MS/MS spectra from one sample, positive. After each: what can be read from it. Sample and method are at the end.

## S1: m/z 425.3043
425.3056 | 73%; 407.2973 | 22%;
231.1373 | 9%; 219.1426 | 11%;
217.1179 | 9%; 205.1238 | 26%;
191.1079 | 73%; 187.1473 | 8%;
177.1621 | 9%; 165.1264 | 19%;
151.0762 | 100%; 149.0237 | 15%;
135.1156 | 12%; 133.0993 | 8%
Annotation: The ion is C28H41O3+. Observed at 10.6 min.

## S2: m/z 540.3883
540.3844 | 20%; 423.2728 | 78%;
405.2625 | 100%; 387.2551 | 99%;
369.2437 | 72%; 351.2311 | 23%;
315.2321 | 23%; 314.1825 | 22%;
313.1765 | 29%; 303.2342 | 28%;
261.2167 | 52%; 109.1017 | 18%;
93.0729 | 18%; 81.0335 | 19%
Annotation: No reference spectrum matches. Formula: undetermined. Low-mass fragments fit 81.0335 C5H5O+. Observed at 10.6 min.

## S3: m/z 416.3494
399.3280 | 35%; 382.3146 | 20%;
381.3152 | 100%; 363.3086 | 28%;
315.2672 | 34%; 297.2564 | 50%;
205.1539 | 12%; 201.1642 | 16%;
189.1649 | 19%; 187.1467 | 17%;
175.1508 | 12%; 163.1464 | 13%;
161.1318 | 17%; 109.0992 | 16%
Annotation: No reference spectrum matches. Formula: undetermined. Observed at 10.8 min.

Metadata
Organism: Euphorbia hirta
Instrument: Maxis II q-TOF
Preparation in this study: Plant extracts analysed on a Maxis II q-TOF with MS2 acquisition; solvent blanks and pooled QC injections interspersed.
Dataset: Various plant parts
